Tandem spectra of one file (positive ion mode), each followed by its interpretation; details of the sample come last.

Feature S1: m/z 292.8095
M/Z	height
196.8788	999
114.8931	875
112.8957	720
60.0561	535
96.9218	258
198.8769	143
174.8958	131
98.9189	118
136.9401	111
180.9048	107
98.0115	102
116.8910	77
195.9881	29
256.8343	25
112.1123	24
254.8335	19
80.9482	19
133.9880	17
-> Likely inorganic or metal-containing ion. RT 17 s.

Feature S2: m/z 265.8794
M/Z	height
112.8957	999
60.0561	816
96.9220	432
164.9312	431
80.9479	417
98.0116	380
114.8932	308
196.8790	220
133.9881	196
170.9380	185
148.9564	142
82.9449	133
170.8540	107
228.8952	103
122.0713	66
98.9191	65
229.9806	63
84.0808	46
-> Likely inorganic or metal-containing ion. RT 17 s.

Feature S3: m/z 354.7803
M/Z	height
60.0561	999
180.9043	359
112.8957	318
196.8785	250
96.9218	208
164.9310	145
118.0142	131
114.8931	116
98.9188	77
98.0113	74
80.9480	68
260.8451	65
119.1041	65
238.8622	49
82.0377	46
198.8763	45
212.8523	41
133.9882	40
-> Likely inorganic or metal-containing ion. RT 17 s.

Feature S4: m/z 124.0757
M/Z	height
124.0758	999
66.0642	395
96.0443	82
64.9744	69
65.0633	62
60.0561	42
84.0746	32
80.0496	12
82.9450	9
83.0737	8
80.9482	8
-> Likely formula C7H9NO ([M+H]+, ion C7H10NO+). RT 18 s.

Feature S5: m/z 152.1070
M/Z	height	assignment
152.1070	999	C9H14NO+ precursor
80.0497	57	C5H6N+ (loss of C4H8O)
123.0916	56
134.0961	41	C9H12N+ (loss of H2O)
107.0732	40	C7H9N+•
59.0735	28
109.0760	26
129.0112	20
58.0655	18	C3H8N+ (loss of C6H6O)
108.0812	11	C7H10N+ (loss of C2H4O)
128.0192	11
109.0519	10	C6H7NO+•
73.0652	10	C4H9O+ (loss of C5H5N)
111.0008	10
96.0443	9	C5H6NO+ (loss of C4H8)
121.0886	9	C8H11N+•
110.0601	8	C6H8NO+ (loss of C3H6)
72.0813	8	C4H10N+ (loss of C5H4O)
-> Best ion formula, uncertain: C9H14NO+. RT 18 s.
Chance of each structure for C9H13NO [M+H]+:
  2-(N-methylanilino)ethanol, CN(CCO)c1ccccc1, p=0.08
  1-(3-ethyl-4-pyridinyl)ethanol, CCc1cnccc1C(C)O, p=0.07
  2-(4-methylanilino)ethanol, Cc1ccc(NCCO)cc1, p=0.04
  something else, p=0.81

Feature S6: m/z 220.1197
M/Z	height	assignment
220.1190	999	C10H14N5O+ precursor
60.0561	777
80.9479	409
148.0617	162	C6H6N5+ (loss of C4H8O)
82.0376	115
90.9765	80
160.1327	77
96.9218	38
202.1080	36	C10H12N5+ (loss of H2O)
160.9200	33
160.0618	26
125.1120	22
162.1126	22
64.9745	21
82.9445	21
182.9021	21
66.0640	21
110.0602	20
-> Tentatively Zeatin, CC(=CCNc1nc[nH]c2ncnc1-2)CO (C10H13N5O, [M+H]+). A better scan would help confirm this. RT 18 s.
Chance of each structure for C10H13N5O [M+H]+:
  Zeatin, CC(=CCNc1nc[nH]c2ncnc1-2)CO, p=0.66
  something else, p=0.34

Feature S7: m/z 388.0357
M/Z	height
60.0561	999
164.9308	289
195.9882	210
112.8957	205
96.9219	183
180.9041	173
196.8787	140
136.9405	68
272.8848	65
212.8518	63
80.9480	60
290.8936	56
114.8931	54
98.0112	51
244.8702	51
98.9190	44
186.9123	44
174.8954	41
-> Likely inorganic or metal-containing ion. RT 19 s.

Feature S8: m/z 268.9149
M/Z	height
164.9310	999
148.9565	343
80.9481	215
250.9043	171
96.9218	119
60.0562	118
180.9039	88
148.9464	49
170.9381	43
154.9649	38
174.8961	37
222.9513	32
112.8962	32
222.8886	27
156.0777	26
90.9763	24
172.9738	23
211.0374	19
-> Likely inorganic or metal-containing ion. RT 19 s.

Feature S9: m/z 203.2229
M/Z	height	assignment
60.0561	999
144.1020	665
129.1386	647	C7H17N2+ (loss of C3H10N2)
112.1121	546
102.0914	170
70.0655	141	C4H8N+
84.0809	129	C5H10N+
145.1336	119
107.0729	91
203.2230	86	C10H27N4+ precursor
186.0756	66
72.0811	65	C4H10N+
112.0870	64
129.1023	63
145.1057	45
62.0605	43
116.0706	42
128.1074	37
-> Tentatively Spermine, NCCCNCCCCNCCCN (C10H26N4, [M+H]+). Likely class: Organonitrogen compounds. RT 20 s.
Chance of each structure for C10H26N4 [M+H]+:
  Spermine, NCCCNCCCCNCCCN, p=0.56
  Thermospermine, NCCCCNCCCNCCCN, p=0.09
  something else, p=0.35

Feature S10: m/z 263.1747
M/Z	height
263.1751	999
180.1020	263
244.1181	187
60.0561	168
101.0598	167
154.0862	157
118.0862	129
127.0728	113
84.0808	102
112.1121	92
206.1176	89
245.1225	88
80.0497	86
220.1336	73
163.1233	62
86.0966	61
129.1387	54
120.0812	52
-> Fragments with one fitting formula: 163.1233 C10H15N2+, 154.0862 C8H12NO2+, 129.1387 C7H17N2+, 120.0812 C8H10N+, 118.0862 C5H12NO2+, 112.1121 C7H14N+, 101.0598 C5H9O2+, 86.0966 C5H12N+, 84.0808 C5H10N+, 80.0497 C5H6N+. No confident formula. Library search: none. RT 20 s.

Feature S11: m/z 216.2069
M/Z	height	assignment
116.0706	999
86.0965	909	C5H12N+
98.0965	749	C6H12N+
84.0809	633	C5H10N+
72.0810	599	C4H10N+
170.1174	498
101.0597	480
198.1104	470
216.2057	457	C11H26N3O+ precursor
198.0753	438
152.0702	420
100.1121	415	C6H14N+
198.1485	400
60.0560	395
100.0757	391	C5H10NO+
70.0654	387	C4H8N+
180.0658	378
128.1069	375	C7H14NO+ (loss of C4H12N2)
-> Likely formula C11H25N3O ([M+H]+, ion C11H26N3O+). Likely class: Carboximidic acids and derivatives. A better scan would help confirm this. RT 22 s.

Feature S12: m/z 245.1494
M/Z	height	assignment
245.1495	999	C11H21N2O4+ precursor
70.0654	105	C4H8N+
60.0561	103
228.1349	88
60.0812	75	C3H10N+
100.0757	70	C5H10NO+
84.0809	60	C5H10N+
183.1129	58	C9H15N2O2+ (loss of C2H6O2)
86.0965	56	C5H12N+
72.0810	55	C4H10N+
186.1254	49
116.0706	44	C5H10NO2+
140.0707	41	C7H10NO2+
129.1022	41	C6H13N2O+
229.1182	38	C10H17N2O4+ (loss of CH4)
130.0863	35	C6H12NO2+
118.0864	33	C5H12NO2+
158.0812	33	C7H12NO3+ (loss of C4H9NO)
-> Best ion formula, uncertain: C11H21N2O4+. Likely class: Carboxylic acids and derivatives. RT 22 s.

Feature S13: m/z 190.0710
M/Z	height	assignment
130.0499	999	C5H8NO3+ from *CC(NC(C)=O)C(=O)O
72.0810	313	C4H10N+
84.0445	264	C4H6NO+
101.0597	259	C5H9O2+ (loss of C2H3NO3)
172.1332	225
154.1226	210
118.0862	174	C5H12NO2+ (loss of C2O3)
102.0549	170	C4H8NO2+ (loss of C3H4O3)
148.0604	158	C5H10NO4+ (loss of C2H2O)
90.0913	92	C4H12NO+ (loss of C3O4)
100.0757	91	C5H10NO+ (loss of C2H2O4)
55.0547	90	C4H7+
82.0652	55	C5H8N+
73.0650	44	C4H9O+
83.0492	44	C5H7O+
143.1178	40
144.0655	35
84.0809	27
-> Likely N-acetyl-dl-glutamic acid, CC(=O)NC(CCC(=O)O)C(=O)O (C7H11NO5, [M+H]+). Likely class: Carboxylic acids and derivatives. RT 23 s.
Chance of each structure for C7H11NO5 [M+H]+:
  N-acetyl-dl-glutamic acid, CC(=O)NC(CCC(=O)O)C(=O)O, p=0.87
  something else, p=0.13

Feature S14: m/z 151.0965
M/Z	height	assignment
89.0598	999	C4H9O2+ from *CCOCCO
151.0954	290	C6H15O4+ precursor
128.0194	43
107.0702	36
122.0601	30
90.0631	25
100.0242	24
59.0497	18
123.0915	17
133.0863	17
59.0734	15
108.0807	12
105.0033	12
107.0856	11
106.0652	10
87.0441	10
58.0656	10
-> Likely Triethylene glycol, OCCOCCOCCO (C6H14O4, [M+H]+). Likely class: Organooxygen compounds. RT 25 s.
Chance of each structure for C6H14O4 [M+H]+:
  Triethylene glycol, OCCOCCOCCO, p=0.80
  something else, p=0.20

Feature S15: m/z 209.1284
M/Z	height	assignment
209.1290	999	C11H17N2O2+ precursor
101.0598	546	C5H9O2+
109.0761	544	C6H9N2+
124.0394	328	C6H6NO2+ (loss of C5H11N)
55.0547	240	C4H7+
83.0493	129	C5H7O+
114.0914	116	C6H12NO+ (loss of C5H5NO)
110.0601	102	C6H8NO+ (loss of C5H9NO)
162.0914	99	C10H12NO+ (loss of CH5NO)
87.0441	87	C4H7O2+
123.0916	83	C7H11N2+ (loss of C4H6O2)
150.0550	81	C8H8NO2+ (loss of C3H9N)
137.1074	73	C8H13N2+ (loss of C3H4O2)
190.0862	68
192.0652	67
164.1073	59	C10H14NO+ (loss of CH3NO)
60.0561	59
192.1020	44	C11H14NO2+ (loss of NH3)
-> Best ion formula, uncertain: C11H17N2O2+. RT 25 s.

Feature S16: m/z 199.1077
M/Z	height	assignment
199.1075	999	C9H15N2O3+ precursor
181.0971	931	C9H13N2O2+ (loss of H2O)
171.0877	594
163.0866	563	C9H11N2O+ (loss of 2 H2O)
156.0643	206
74.0967	153	C4H12N+
182.0809	150	C9H12NO3+ (loss of NH3)
135.0916	115	C8H11N2+ (loss of CH2O2 + H2O)
164.0706	106	C9H10NO2+ (loss of H2O + NH3)
136.0758	102	C8H10NO+ (loss of CH5NO2)
128.9507	93
133.0760	73	C8H9N2+ (loss of CH6O3)
151.0863	69	C8H11N2O+ (loss of CH4O2)
100.0757	65	C5H10NO+ (loss of C4H5NO2)
153.1022	62	C8H13N2O+ (loss of CH2O2)
58.0656	59	C3H8N+
146.9614	55
70.0653	54	C4H8N+
-> Likely formula C9H14N2O3 ([M+H]+, ion C9H15N2O3+). RT 26 s.
Chance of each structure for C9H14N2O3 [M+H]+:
  2-Methyl-3-(2',3',4'-trihydroxybutyl)pyrazine, Cc1nccnc1CC(O)C(O)CO, p=0.08
  4-(6-methylpyrazin-2-yl)butane-1,2,3-triol, Cc1cncc(CC(O)C(O)CO)n1, p=0.04
  something else, p=0.88

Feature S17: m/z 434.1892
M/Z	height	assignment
434.1891	999	C17H32N5O4S2+ precursor
169.0972	325	C8H13N2O2+
201.0692	206
72.0811	166	C4H10N+
127.0866	124	C6H11N2O+
323.1567	106	C12H27N4O2S2+
70.0654	71	C4H8N+
416.1785	66	C17H30N5O3S2+ (loss of H2O)
84.0809	53	C5H10N+
306.1300	48	C12H24N3O2S2+
392.1781	44	C15H30N5O3S2+ (loss of C2H2O)
60.0560	42
129.1022	41	C6H13N2O+
183.1129	40	C9H15N2O2+
112.0395	39	C5H6NO2+
257.1974	38	C12H25N4O2+
272.1427	38	C12H22N3O2S+
240.1703	37	C12H22N3O2+
-> Likely formula C17H31N5O4S2 ([M+H]+, ion C17H32N5O4S2+). Likely class: Carboxylic acids and derivatives. RT 26 s.

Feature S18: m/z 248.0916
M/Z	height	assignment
248.0916	999	C13H14NO4+ precursor
158.0964	89	C11H12N+ (loss of C2H2O4)
84.0808	59	C5H10N+
60.0561	52
148.0757	42	C9H10NO+
86.0965	38
72.0811	38
70.0654	37	C4H8N+
138.0917	32
120.0810	30	C8H10N+
129.1022	30
186.0915	28	C12H12NO+ (loss of CH2O3)
169.0970	23
101.0598	20	C5H9O2+
55.0547	18	C4H7+
115.0502	18
230.0819	18	C13H12NO3+ (loss of H2O)
130.0862	18
-> Best ion formula, uncertain: C13H14NO4+. RT 27 s.

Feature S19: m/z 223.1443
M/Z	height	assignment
162.0550	999
223.1443	623	C12H19N2O2+ precursor
123.0917	478	C7H11N2+
101.0597	427	C5H9O2+
55.0547	178	C4H7+
178.0860	132	C10H12NO2+ (loss of C2H7N)
83.0492	102	C5H7O+
205.0966	57
206.0938	50
206.0802	47
112.0505	47
206.0446	42
108.0444	35
155.9749	33
59.0496	30
122.0599	28
146.0602	28
86.0965	27
-> Ion formula C12H19N2O2+; adduct and structure open. A better scan would help confirm this. RT 27 s.

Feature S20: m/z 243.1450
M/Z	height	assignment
243.1458	999	C10H19N4O3+ precursor
111.0440	73	C6H7O2+
84.0809	39	C5H10N+
87.0441	37	C4H7O2+
70.0654	36	C4H8N+
225.1348	35	C10H17N4O2+ (loss of H2O)
152.0707	34	C8H10NO2+ (loss of C2H9N3O)
72.0447	33	C3H6NO+
198.0754	30
132.1020	27	C6H14NO2+
86.0965	26	C5H12N+
60.0560	23
126.0912	22	C7H12NO+
198.1244	22	C9H16N3O2+ (loss of CH3NO)
157.1087	21	C6H13N4O+ (loss of C4H6O2)
180.0657	19
129.1022	18	C6H13N2O+
224.0904	18
-> Best ion formula, uncertain: C10H19N4O3+. Another ion of the same compound would help confirm this. RT 27 s.

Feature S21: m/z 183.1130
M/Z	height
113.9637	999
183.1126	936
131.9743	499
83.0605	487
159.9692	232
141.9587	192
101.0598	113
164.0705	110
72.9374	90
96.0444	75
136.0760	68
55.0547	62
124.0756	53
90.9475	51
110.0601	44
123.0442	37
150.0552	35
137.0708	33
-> Best ion formula, uncertain: C9H15N2O2+. This spectrum alone may not be enough to confirm it. Much of the strong signal is not assigned to this ion. RT 27 s.

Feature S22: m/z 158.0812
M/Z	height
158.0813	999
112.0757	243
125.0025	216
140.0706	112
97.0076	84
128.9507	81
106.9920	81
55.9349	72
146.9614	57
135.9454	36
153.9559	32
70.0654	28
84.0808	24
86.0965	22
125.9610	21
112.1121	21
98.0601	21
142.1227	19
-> Likely formula C7H11NO3 ([M+H]+, ion C7H12NO3+). RT 28 s.

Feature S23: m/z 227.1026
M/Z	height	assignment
70.0654	999	C4H8N+
181.0971	530	C9H13N2O2+ (loss of CH2O2)
209.0922	501	C10H13N2O3+ (loss of H2O)
84.0445	284	C4H6NO+
227.1028	228	C10H15N2O4+ precursor
116.0706	187	C5H10NO2+
136.0759	39
208.0963	37
84.0808	30
182.0813	30
210.0945	28
115.0500	26
87.0442	26
98.0599	25
103.0390	24
209.1278	24
182.1014	21
86.0965	21
-> Likely Cyclo(Pro-Glu), O=C(O)CCC1NC(=O)C2CCCN2C1=O or a close isomer (C10H14N2O4, [M+H]+). Likely class: Carboxylic acids and derivatives. RT 29 s.
Chance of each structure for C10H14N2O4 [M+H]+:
  Cyclo(Pro-Glu), O=C(O)CCC1NC(=O)C2CCCN2C1=O, p=0.74
  something else, p=0.26

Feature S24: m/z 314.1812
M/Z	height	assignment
143.0704	999	C7H11O3+
113.0597	423	C6H9O2+
97.0285	393	C5H5O2+
85.0285	386	C4H5O2+
101.0598	353	C5H9O2+
185.0809	290	C9H13O4+
60.0561	256
161.0808	188	C7H13O4+
84.0809	169
87.0442	135	C4H7O2+
70.0654	114
155.0706	113	C8H11O3+
59.0496	108	C3H7O+
149.0598	91	C9H9O2+
86.0965	89
111.0441	82	C6H7O2+
129.1024	81
269.1140	79
-> Likely formula C12H24O8 ([M+NH4]+, ion C12H28NO8+). RT 29 s.

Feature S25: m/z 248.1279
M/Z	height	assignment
248.1278	999	C14H18NO3+ precursor
148.0757	293	C9H10NO+
101.0598	138	C5H9O2+
84.0809	131	C5H10N+
149.0708	113
86.0965	107	C5H12N+
55.0547	96	C4H7+
72.0811	93	C4H10N+
60.0561	79
70.0655	78	C4H8N+
129.1023	65
184.0428	50
83.0494	48	C5H7O+
121.0889	48	C8H11N+•
120.0802	44	C8H10N+
230.0483	43
202.0862	40	C12H12NO2+ (loss of C2H6O)
124.0393	39	C6H6NO2+
-> Best ion formula, uncertain: C14H18NO3+. RT 30 s.

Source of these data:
Organism or sample type: Homo sapiens
Instrument: Q Exactive
Preparation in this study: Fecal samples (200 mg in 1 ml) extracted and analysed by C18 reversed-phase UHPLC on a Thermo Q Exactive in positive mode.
Sample metadata: material: stool; treatment: stored in buffer; method: C18 RP UHPLC positive, Q Exactive
Project: Neurogerm Core buffer-stored samples.
